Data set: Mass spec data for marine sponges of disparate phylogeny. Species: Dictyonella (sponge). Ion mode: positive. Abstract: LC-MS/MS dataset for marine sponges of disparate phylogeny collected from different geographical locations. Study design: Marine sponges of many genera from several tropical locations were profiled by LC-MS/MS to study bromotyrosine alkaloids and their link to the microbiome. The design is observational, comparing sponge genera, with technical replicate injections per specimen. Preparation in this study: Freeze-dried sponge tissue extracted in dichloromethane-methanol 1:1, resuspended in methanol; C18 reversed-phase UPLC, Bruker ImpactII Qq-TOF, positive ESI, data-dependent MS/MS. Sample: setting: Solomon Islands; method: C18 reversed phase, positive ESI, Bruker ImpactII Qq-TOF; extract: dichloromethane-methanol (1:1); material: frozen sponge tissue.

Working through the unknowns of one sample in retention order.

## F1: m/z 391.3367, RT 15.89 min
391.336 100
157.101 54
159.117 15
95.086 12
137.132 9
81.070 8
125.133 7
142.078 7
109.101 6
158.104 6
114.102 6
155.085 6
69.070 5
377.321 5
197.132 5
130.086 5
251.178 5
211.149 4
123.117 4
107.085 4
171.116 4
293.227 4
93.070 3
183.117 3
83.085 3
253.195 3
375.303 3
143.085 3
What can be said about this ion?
Ion formula probably C29H43+. Another ion of the same compound would help confirm this.
Peaks: 69.070 C5H9+; 81.070 C6H9+; 83.085 C6H11+; 93.070 C7H9+; 95.086 C7H11+; 107.085 C8H11+; 109.101 C8H13+; 125.133 C9H17+; 143.085 C11H11+; 155.085 C12H11+; 157.101 C12H13+; 159.117 C12H15+; 171.116 C13H15+; 183.117 C14H15+; 197.132 C15H17+; 211.149 C16H19+; 251.178 C19H23+; 253.195 C19H25+; 293.227 C22H29+; 375.303 C28H39+; 377.321 C28H41+; 391.336 C29H43+ precursor

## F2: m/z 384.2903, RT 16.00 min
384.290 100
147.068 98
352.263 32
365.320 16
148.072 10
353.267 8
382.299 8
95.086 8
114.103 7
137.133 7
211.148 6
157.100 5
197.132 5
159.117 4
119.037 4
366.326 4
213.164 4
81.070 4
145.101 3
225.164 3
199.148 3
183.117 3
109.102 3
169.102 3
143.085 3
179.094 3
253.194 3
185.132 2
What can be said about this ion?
Reads as siloxane background ion.

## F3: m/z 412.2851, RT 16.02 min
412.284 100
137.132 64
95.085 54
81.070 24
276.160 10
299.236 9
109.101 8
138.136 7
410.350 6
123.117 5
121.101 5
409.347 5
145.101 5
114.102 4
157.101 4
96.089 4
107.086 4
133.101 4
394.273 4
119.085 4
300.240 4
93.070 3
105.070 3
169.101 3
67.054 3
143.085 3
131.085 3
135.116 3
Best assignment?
Ion C26H38NO3+, likely [M+H]+ of C26H37NO3; structure open.
Peaks: 67.054 C5H7+; 81.070 C6H9+; 93.070 C7H9+; 95.085 C7H11+; 105.070 C8H9+; 107.086 C8H11+; 109.101 C8H13+; 119.085 C9H11+; 131.085 C10H11+; 133.101 C10H13+; 135.116 C10H15+; 143.085 C11H11+; 145.101 C11H13+; 157.101 C12H13+; 169.101 C13H13+; 276.160 C16H22NO3+; 299.236 C21H31O+; 394.273 C26H36NO2+; 412.284 C26H38NO3+ precursor

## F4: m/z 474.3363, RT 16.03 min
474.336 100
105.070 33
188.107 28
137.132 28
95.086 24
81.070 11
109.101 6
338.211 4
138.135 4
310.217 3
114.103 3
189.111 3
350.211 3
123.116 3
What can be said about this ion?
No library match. Candidate ion formulas, none certain: C32H44NO2+, score 0.70. Top candidate: [M+H]+ of C32H43NO2. If C32H44NO2+: fragments: 350.211 C23H28NO2+, 338.211 C22H28NO2+, 310.217 C21H28NO+, 188.107 C12H14NO+, 109.101 C8H13+, 105.070 C8H9+, 95.086 C7H11+, 81.070 C6H9+.

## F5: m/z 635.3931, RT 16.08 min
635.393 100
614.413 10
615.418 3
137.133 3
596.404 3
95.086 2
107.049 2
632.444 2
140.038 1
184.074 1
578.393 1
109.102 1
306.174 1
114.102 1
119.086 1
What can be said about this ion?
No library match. Formula: undetermined. Low-mass fragments fit 119.086 C9H11+, 109.102 C8H13+, 95.086 C7H11+.

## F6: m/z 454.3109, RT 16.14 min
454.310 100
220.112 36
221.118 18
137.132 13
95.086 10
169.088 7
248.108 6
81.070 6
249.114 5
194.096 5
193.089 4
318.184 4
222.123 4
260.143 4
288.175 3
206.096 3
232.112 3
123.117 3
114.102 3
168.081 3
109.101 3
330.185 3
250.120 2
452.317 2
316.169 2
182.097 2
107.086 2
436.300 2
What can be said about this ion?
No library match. Candidate ion formulas, none certain: C32H40NO+, score 0.84. Top candidate: [M+H]+ of C32H39NO. If C32H40NO+: assigned ions: 436.300 C32H38N+, 330.185 C23H24NO+, 318.184 C22H24NO+, 316.169 C22H22NO+, 288.175 C21H22N+, 260.143 C19H18N+, 248.108 C17H14NO+, 232.112 C17H14N+, 220.112 C16H14N+, 206.096 C15H12N+, 194.096 C14H12N+, 182.097 C13H12N+, 168.081 C12H10N+, 109.101 C8H13+, 107.086 C8H11+, 95.086 C7H11+, 81.070 C6H9+.

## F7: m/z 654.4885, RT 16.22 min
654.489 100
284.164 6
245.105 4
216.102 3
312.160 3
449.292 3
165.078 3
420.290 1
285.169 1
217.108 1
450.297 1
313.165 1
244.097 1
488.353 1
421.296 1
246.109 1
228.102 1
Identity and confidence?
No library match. Candidate ion formulas, none certain: C37H69NO6P+, score 0.10.

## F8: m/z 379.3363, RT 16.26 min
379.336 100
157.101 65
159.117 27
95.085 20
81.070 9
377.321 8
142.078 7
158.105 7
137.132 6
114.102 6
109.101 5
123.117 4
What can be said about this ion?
Ion formula probably C28H43+.
Possible structures (probability): Cc1c2c(cc3c1CCC1(C)C3CCC1C(C)CCC(C)C(C)C)CC(O)CC2 as [M+H-H2O]+, p=7%; Cc1c2c(cc3c1CCC1(C)C3CCC1C(C)CCC(C)C(C)C)CCC=C2 as [M+H]+, p=6%; other, p=87%
Peaks: 81.070 C6H9+; 95.085 C7H11+; 109.101 C8H13+; 157.101 C12H13+; 159.117 C12H15+; 379.336 C28H43+ precursor

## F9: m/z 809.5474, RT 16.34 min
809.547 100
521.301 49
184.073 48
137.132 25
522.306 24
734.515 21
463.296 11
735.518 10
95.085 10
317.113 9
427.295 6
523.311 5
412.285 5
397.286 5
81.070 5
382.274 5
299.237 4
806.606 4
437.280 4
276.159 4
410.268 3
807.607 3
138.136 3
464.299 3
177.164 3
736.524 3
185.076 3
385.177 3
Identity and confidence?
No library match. Formula: undetermined. Mass differences fit C2H5NO2 to 734.515. Low-mass fragments fit 95.085 C7H11+, 81.070 C6H9+.

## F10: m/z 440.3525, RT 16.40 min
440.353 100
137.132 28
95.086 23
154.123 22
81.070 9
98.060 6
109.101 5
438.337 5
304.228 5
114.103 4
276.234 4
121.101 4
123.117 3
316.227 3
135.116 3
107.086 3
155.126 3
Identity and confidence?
Ion C29H46NO2+, likely [M+H]+ of C29H45NO2; structure open.
Peaks: 81.070 C6H9+; 95.086 C7H11+; 98.060 C5H8NO+; 107.086 C8H11+; 109.101 C8H13+; 135.116 C10H15+; 154.123 C9H16NO+; 276.234 C18H30NO+; 304.228 C19H30NO2+; 316.227 C20H30NO2+; 440.353 C29H46NO2+ precursor

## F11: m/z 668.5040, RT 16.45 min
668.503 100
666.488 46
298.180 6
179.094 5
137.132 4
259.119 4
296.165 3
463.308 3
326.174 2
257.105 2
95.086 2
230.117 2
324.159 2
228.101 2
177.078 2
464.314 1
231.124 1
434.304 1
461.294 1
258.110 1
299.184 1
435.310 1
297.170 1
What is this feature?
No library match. Candidate ion formulas, none certain: C45H66NO3+, score 0.14.

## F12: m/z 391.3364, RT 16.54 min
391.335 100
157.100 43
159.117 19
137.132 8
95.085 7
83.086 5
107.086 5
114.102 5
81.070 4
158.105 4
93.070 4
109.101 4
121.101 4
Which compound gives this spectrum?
Ion formula probably C29H43+. Another ion of the same compound would help confirm this.
Peaks: 81.070 C6H9+; 83.086 C6H11+; 93.070 C7H9+; 95.085 C7H11+; 107.086 C8H11+; 109.101 C8H13+; 157.100 C12H13+; 159.117 C12H15+; 391.335 C29H43+ precursor

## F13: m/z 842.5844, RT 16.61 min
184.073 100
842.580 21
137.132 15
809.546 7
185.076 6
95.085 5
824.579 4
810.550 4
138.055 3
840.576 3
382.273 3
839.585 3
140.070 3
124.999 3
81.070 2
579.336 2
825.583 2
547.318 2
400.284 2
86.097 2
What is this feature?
Ion C46H85NO10P+, likely [M+H]+ of C46H84NO10P; structure open.
Peaks: 95.085 C7H11+; 184.073 C5H15NO4P+; 824.579 C46H83NO9P+

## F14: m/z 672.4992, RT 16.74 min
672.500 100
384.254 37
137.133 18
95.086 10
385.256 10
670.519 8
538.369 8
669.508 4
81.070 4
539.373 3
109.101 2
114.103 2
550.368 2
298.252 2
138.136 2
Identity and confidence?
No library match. Formula: undetermined. Low-mass fragments fit 109.101 C8H13+, 95.086 C7H11+, 81.070 C6H9+.

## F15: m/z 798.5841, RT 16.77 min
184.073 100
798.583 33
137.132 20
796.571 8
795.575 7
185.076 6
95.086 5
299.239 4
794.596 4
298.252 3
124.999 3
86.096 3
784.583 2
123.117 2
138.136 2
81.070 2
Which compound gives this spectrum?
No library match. Formula: undetermined. Low-mass fragments fit 95.086 C7H11+.

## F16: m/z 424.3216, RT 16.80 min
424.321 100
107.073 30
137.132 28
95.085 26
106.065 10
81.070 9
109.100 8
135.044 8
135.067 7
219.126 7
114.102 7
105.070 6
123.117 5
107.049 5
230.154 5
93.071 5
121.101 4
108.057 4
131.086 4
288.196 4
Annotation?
Ion formula probably C28H42NO2+.
Peaks: 81.070 C6H9+; 93.071 C7H9+; 95.085 C7H11+; 105.070 C8H9+; 106.065 C7H8N+; 107.049 C7H7O+; 109.100 C8H13+; 131.086 C10H11+; 135.044 C8H7O2+; 230.154 C15H20NO+; 288.196 C18H26NO2+; 424.321 C28H42NO2+ precursor

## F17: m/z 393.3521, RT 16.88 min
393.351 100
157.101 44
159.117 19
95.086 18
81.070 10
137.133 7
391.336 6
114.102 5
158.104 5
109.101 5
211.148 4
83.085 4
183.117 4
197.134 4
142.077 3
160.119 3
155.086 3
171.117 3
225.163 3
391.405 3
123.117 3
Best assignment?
Ion formula probably C29H45+. This scan alone may not settle the call.
Peaks: 81.070 C6H9+; 83.085 C6H11+; 95.086 C7H11+; 109.101 C8H13+; 155.086 C12H11+; 157.101 C12H13+; 159.117 C12H15+; 171.117 C13H15+; 183.117 C14H15+; 197.134 C15H17+; 211.148 C16H19+; 225.163 C17H21+; 393.351 C29H45+ precursor

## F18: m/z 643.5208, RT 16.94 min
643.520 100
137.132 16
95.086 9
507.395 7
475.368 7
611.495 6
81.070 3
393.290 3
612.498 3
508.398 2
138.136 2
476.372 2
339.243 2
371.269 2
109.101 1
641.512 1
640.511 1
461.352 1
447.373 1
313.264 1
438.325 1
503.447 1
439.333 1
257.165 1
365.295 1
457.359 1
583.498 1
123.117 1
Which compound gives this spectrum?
Ion C43H67N2O2+, likely [M+H]+ of C43H66N2O2; structure open. Likely class: Prenol lipids.
Peaks: 81.070 C6H9+; 95.086 C7H11+; 109.101 C8H13+; 257.165 C16H21N2O+; 313.264 C21H33N2+; 339.243 C22H31N2O+; 365.295 C25H37N2+; 371.269 C23H35N2O2+; 393.290 C26H37N2O+; 447.373 C31H47N2+; 457.359 C32H45N2+; 461.352 C31H45N2O+; 475.368 C32H47N2O+; 507.395 C33H51N2O2+; 583.498 C41H63N2+; 611.495 C42H63N2O+; 643.520 C43H67N2O2+ precursor

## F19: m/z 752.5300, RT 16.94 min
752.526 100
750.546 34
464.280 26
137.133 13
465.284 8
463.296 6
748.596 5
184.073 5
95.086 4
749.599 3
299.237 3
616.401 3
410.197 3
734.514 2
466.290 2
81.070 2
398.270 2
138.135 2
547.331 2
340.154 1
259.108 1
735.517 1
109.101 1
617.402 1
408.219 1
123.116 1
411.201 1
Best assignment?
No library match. Formula: undetermined. Low-mass fragments fit 95.086 C7H11+, 81.070 C6H9+.
